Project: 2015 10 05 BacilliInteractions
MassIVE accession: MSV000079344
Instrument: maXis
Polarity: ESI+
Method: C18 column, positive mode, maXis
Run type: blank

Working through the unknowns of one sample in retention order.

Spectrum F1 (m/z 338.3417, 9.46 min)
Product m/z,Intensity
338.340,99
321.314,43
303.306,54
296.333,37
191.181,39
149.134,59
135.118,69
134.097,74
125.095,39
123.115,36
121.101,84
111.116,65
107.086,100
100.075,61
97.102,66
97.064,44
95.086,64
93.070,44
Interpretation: Ion C22H44NO+, likely [M+H]+ of C22H43NO; structure open. Class: Fatty Acyls. (p = 0.94).
Annotated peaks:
- 93.070 = C7H9+
- 95.086 = C7H11+
- 97.064 = C6H9O+
- 97.102 = C7H13+
- 100.075 = C5H10NO+
- 107.086 = C8H11+
- 111.116 = C8H15+
- 121.101 = C9H13+
- 125.095 = C8H13O+
- 135.118 = C10H15+
- 149.134 = C11H17+
- 296.333 = C20H42N+ loss of C2H2O
- 303.306 = C22H39+ loss of H2O + NH3
- 321.314 = C22H41O+ loss of NH3
- 338.340 = C22H44NO+ precursor

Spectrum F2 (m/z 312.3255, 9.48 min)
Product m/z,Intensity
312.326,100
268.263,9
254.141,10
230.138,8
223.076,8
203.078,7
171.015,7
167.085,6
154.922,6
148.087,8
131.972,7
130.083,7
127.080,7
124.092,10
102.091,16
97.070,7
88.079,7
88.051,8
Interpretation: Tentative composition C20H42NO+. The call may need more than this one scan.

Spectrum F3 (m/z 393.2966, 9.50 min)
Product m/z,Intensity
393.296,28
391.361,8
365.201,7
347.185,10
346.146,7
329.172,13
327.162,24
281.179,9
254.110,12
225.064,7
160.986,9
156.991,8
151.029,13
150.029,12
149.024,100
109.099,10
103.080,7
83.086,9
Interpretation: Tentative composition C22H42NaO4+. The call may need more than this one scan.

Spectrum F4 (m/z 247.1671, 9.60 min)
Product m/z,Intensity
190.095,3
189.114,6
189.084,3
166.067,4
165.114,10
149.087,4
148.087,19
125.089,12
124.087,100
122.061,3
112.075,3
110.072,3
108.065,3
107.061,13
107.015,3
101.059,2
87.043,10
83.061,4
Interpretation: Tentative composition C12H19N6+. (p = 0.74).
Annotated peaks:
- 83.061 = C4H7N2+
- 107.061 = C6H7N2+
- 124.087 = C6H10N3+
- 148.087 = C8H10N3+ loss of C4H9N3
- 165.114 = C8H13N4+ loss of C4H6N2
- 189.114 = C10H13N4+ loss of C2H6N2

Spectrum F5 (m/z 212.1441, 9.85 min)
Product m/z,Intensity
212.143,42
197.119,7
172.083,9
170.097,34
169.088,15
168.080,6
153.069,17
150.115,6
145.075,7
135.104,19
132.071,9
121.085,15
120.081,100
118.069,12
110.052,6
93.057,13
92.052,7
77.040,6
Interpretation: Ion C15H18N+, likely [M+H]+ of C15H17N; structure open. (p = 0.87).
Annotated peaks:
- 120.081 = C8H10N+ loss of C7H8
- 153.069 = C12H9+ loss of C3H9N
- 170.097 = C12H12N+ loss of C3H6
- 212.143 = C15H18N+ precursor

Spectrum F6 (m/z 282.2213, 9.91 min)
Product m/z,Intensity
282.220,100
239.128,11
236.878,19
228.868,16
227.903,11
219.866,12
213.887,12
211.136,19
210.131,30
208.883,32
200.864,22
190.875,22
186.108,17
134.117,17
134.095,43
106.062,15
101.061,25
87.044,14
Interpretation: Tentative composition C20H28N+. Some main peaks are unassigned, so the spectrum may be mixed.

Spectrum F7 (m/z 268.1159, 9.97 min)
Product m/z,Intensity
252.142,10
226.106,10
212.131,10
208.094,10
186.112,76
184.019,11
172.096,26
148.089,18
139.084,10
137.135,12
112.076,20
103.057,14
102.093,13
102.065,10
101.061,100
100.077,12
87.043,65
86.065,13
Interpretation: Mass differences fit C2H2O to 226.106. Small ions: 101.061 C5H9O2+, 100.077 C5H10NO+, 87.043 C4H7O2+. Candidate ion formulas, none certain: C13H18NO5+, score 0.20. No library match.

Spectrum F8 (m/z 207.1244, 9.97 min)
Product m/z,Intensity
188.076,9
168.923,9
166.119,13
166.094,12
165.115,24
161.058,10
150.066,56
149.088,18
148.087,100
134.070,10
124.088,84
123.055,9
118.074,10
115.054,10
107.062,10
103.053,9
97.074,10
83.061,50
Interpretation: Tentative composition C10H15N4O+. (p = 0.61).
Annotated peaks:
- 83.061 = C4H7N2+
- 103.053 = C8H7+
- 123.055 = C6H7N2O+ loss of C4H8N2
- 124.088 = C6H10N3+ loss of C4H5NO
- 148.087 = C8H10N3+ loss of C2H5NO
- 150.066 = C7H8N3O+ loss of C3H7N

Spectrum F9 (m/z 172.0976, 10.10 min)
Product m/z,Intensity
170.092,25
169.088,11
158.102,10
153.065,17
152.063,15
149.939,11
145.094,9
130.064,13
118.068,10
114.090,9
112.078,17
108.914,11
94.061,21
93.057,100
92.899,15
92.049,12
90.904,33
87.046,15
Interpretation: Tentative composition C8H14NO3+. Some main peaks are unassigned, so the spectrum may be mixed.

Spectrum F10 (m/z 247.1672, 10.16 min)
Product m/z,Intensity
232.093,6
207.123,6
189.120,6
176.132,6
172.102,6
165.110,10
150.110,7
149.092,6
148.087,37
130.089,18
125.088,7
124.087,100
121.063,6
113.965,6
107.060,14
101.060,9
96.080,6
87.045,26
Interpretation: Tentative composition C16H23O2+. This scan alone may not settle the call. (p = 0.80).
Annotated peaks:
- 87.045 = C4H7O2+
- 101.060 = C5H9O2+

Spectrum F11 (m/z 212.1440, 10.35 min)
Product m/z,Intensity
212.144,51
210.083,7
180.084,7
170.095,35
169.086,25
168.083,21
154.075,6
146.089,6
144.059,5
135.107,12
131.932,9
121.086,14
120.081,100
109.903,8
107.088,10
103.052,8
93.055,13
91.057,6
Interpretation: Ion C15H18N+, likely [M+H]+ of C15H17N; structure open.

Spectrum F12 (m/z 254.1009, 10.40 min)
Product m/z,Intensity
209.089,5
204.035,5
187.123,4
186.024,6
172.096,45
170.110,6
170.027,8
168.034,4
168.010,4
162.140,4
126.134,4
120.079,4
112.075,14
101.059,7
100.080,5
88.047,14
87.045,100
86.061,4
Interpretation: Small ions: 87.045 C4H7O2+. Candidate ion formulas, none certain: C12H16NO5+, score 0.40. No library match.

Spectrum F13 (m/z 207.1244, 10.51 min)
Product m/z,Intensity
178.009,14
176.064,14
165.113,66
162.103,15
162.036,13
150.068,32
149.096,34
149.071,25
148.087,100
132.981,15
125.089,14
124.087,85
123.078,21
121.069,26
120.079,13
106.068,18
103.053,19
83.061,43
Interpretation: Tentative composition C10H15N4O+. This scan alone may not settle the call. (p = 0.69).
Annotated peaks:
- 83.061 = C4H7N2+
- 103.053 = C8H7+
- 124.087 = C6H10N3+ loss of C4H5NO
- 148.087 = C8H10N3+ loss of C2H5NO
- 149.071 = C8H9N2O+ loss of C2H6N2
- 150.068 = C7H8N3O+ loss of C3H7N
- 162.103 = C9H12N3+ loss of CH3NO
- 165.113 = C8H13N4+ loss of C2H2O

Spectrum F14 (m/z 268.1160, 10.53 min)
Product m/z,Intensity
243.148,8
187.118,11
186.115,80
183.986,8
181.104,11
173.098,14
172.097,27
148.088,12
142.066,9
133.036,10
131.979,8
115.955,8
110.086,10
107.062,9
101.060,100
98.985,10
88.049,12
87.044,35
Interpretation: Small ions: 142.066 C10H8N+, 87.044 C4H7O2+. Formula: undetermined. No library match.

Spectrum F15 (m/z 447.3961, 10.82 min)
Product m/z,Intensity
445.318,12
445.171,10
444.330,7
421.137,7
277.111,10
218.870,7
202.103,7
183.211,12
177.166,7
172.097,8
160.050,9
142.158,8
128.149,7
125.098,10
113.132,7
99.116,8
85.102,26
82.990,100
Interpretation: Tentative composition C26H56O3P+. (p = 0.58).
Annotated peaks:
- 82.990 = H4O3P+
- 85.102 = C6H13+
- 99.116 = C7H15+
- 113.132 = C8H17+
- 183.211 = C13H27+
Possible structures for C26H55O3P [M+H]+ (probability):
- ditridecyl hydrogen phosphite, CCCCCCCCCCCCCOP(O)OCCCCCCCCCCCCC 21%
- didodecyl ethyl phosphite, CCCCCCCCCCCCOP(OCC)OCCCCCCCCCCCC 11%
- didecyl hexyl phosphite, CCCCCCCCCCOP(OCCCCCC)OCCCCCCCCCC 4%
- other 64%
